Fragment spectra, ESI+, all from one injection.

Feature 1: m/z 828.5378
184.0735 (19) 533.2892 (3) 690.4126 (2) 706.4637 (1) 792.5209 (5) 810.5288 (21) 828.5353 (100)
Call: Precursor loses H2O to 810.5288, 2 H2O to 792.5209. It comes off at 3.1 min.

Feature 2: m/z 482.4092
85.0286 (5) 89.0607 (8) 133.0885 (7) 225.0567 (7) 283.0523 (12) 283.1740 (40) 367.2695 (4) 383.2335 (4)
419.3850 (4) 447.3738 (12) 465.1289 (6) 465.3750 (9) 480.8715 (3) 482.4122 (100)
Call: Precursor loses H2O + NH3 to 447.3738. By mass alone: 89.0607 C4H9O2+, 85.0286 C4H5O2+. It comes off at 3.2 min.

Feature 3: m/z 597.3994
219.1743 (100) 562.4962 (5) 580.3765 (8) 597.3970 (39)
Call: Candidate ion formulas, none certain: C34H53N4O5+ 0.33; C39H53N2O3+ 0.13. It comes off at 3.4 min.

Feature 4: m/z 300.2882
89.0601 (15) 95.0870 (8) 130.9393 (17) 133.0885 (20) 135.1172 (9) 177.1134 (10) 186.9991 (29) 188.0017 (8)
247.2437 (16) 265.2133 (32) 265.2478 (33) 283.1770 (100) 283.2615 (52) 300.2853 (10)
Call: Ion formula probably C18H38NO2+. The call may need more than this one scan. It comes off at 3.4 min.

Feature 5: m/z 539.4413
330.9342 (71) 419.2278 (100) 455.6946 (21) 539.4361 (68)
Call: The ion is C31H59N2O5+. This ion alone may not settle the call. It comes off at 3.5 min.

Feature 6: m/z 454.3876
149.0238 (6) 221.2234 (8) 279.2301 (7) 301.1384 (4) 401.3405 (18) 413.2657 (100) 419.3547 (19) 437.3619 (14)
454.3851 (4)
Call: Precursor loses NH3 to 437.3619, H2O + NH3 to 419.3547. It comes off at 3.6 min.

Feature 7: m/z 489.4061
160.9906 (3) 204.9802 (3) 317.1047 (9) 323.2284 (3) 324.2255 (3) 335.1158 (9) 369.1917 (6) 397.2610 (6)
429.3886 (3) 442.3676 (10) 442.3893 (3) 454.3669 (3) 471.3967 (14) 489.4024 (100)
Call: Precursor loses H2O to 471.3967, C2H4O2 to 429.3886. It comes off at 3.7 min.

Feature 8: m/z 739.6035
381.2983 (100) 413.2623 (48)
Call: Ion formula probably C42H84NaO8+. It comes off at 3.8 min.

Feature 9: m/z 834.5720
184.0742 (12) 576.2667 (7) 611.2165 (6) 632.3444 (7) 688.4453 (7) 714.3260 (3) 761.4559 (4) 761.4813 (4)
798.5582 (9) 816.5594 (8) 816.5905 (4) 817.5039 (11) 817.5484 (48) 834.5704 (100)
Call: Precursor loses NH3 to 817.5484, 2 H2O to 798.5582. It comes off at 3.8 min.

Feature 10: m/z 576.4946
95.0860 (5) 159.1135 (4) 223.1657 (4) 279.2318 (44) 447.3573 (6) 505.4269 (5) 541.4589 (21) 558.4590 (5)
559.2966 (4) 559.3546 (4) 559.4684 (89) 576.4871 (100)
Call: Precursor loses NH3 to 559.4684, H2O + NH3 to 541.4589. By mass alone: 95.0860 C7H11+. Candidate ion formulas, none certain: C34H67NNaO4+ 0.25. It comes off at 4.0 min.

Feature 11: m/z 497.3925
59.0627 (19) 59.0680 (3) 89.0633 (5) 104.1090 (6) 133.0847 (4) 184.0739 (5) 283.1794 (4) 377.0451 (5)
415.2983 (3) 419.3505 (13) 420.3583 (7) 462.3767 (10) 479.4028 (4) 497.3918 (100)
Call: The ion is C28H53N2O5+. This ion alone may not settle the call. It comes off at 4.1 min.

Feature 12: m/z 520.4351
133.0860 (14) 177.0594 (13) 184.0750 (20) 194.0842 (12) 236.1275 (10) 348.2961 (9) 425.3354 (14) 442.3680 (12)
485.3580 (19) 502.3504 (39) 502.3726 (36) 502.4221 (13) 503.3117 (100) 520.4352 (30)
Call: Not annotated. It comes off at 4.3 min.

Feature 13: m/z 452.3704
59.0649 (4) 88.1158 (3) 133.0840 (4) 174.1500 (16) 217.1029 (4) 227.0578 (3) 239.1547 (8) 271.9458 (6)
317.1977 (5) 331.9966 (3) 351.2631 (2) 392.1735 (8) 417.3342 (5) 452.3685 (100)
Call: The ion is C25H51NNaO4+. This ion alone may not settle the call. It comes off at 4.3 min.

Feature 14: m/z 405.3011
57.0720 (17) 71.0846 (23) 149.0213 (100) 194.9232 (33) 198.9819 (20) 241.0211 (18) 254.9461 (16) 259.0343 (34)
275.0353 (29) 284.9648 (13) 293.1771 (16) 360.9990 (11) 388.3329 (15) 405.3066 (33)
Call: Ion formula probably C25H41O4+. A better scan would help confirm this. Much of the strong signal is not assigned to this ion. It comes off at 4.4 min.

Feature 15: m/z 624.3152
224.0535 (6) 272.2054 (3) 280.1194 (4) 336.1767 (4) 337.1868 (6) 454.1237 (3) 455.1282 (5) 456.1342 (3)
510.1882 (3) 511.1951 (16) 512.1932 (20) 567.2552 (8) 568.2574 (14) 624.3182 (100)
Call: Precursor loses C4H8 to 568.2574. Candidate ion formulas, none certain: C35H46NO9+ 0.19. It comes off at 4.8 min.

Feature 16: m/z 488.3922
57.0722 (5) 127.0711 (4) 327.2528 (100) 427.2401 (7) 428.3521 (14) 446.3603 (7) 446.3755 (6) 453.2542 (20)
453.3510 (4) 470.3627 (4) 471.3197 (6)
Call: C27H54NO6+; most likely C27H50O6 as [M+NH4]+. No structure assigned. Class: Glycerolipids. It comes off at 5.0 min.
Fragment ions: 327.2528 = C19H35O4+ loss of C8H19NO2

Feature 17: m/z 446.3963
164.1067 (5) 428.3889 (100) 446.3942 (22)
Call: Ion formula probably C29H52NO2+. It comes off at 5.1 min.
Chance of each structure for C29H51NO2 [M+H]+: Cc1c(C)c2c(c(C)c1NO)CCC(C)(CCCC(C)CCCC(C)CCCC(C)C)O2, p=10%; Cc1c(N)c(C)c2c(c1CO)OC(C)(CCCC(C)CCCC(C)CCCC(C)C)CC2 (in silico), p=4%; none of these, p=86%
Fragment ions: 164.1067 = C10H14NO+; 428.3889 = C29H50NO+ loss of H2O; 446.3942 = C29H52NO2+ precursor

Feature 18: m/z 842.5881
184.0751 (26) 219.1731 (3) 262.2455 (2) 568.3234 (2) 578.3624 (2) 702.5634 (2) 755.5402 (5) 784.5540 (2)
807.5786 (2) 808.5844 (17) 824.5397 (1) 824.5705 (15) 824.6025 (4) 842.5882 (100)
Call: Ion formula probably C46H85NO10P+. It comes off at 5.3 min.

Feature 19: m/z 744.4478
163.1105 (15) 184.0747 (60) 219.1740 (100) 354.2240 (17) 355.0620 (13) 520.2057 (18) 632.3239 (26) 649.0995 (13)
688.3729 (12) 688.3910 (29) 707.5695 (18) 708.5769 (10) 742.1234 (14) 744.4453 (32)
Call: Precursor loses C4H8 to 688.3910. Candidate ion formulas, none certain: C38H66NO13+ 0.09. It comes off at 5.4 min.

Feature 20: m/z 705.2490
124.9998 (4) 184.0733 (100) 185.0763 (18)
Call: Candidate ion formulas, none certain: C24H46N2NaO20+ 0.16. It comes off at 5.8 min.

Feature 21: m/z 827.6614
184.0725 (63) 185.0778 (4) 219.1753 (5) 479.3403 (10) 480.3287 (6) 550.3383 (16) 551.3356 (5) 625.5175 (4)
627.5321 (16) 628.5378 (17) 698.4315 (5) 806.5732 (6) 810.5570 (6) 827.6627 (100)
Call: Ion formula probably C47H92N2O7P+. It comes off at 6.1 min.
Fragment ions: 184.0725 = C5H15NO4P+; 219.1753 = C15H23O+; 827.6627 = C47H92N2O7P+ precursor

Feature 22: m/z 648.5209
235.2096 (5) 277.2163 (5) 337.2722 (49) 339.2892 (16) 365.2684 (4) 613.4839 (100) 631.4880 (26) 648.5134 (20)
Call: Ion formula probably C39H70NO6+. It comes off at 6.5 min.
Fragment ions: 277.2163 = C18H29O2+; 337.2722 = C21H37O3+; 339.2892 = C21H39O3+; 365.2684 = C22H37O4+; 613.4839 = C39H65O5+ loss of H2O + NH3; 648.5134 = C39H70NO6+ precursor

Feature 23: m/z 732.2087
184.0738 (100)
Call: Candidate ion formulas, none certain: C27H43NO20P+ 0.09. It comes off at 6.6 min.

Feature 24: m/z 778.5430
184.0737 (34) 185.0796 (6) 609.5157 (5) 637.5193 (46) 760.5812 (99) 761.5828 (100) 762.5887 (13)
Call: The ion is C44H77NO8P+. Much of the strong signal is not assigned to this ion. It comes off at 6.7 min.

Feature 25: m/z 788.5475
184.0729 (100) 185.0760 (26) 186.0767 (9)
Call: Likely the lipid PS 36:2 (C42H78NO10P, [M+H]+). It comes off at 6.8 min.
Fragment ions: 184.0729 = C5H15NO4P+

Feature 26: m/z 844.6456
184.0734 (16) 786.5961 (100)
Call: Ion formula probably C47H91NO9P+. A better scan would help confirm this. It comes off at 7.0 min.
Fragment ions: 184.0734 = C5H15NO4P+; 786.5961 = C44H85NO8P+ loss of C3H6O

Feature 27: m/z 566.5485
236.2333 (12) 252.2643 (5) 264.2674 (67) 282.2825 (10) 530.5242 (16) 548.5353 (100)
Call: The ion is C36H72NO3+. A better scan would help confirm this. It comes off at 7.5 min.

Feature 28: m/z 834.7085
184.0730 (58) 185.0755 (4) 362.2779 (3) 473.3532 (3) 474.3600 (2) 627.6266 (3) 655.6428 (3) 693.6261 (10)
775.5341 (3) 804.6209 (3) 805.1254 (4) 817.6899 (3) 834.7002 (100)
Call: A weak lead: SM 42:0;O3, C47H97N2O7P, [M+H]+. What was isolated is the M+1 isotope of that ion. It comes off at 7.9 min.

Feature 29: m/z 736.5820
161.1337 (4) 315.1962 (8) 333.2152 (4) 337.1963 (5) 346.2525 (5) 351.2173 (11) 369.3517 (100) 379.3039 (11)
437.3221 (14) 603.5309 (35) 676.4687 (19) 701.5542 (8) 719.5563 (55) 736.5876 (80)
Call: C47H78NO5+; most likely C47H74O5 as [M+NH4]+. No structure assigned. Class: Steroids and steroid derivatives. It comes off at 8.1 min.
Fragment ions: 161.1337 = C12H17+; 315.1962 = C20H27O3+; 337.1963 = C26H25+; 346.2525 = C25H32N+; 351.2173 = C20H31O5+; 369.3517 = C27H45+; 603.5309 = C39H71O4+ loss of C8H7NO; 701.5542 = C47H73O4+ loss of H2O + NH3; 719.5563 = C47H75O5+ loss of NH3; 736.5876 = C47H78NO5+ precursor

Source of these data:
Source: Homo sapiens
Run details: material: plasma; time: visit 3; clinical group: metabolic syndrome
Project: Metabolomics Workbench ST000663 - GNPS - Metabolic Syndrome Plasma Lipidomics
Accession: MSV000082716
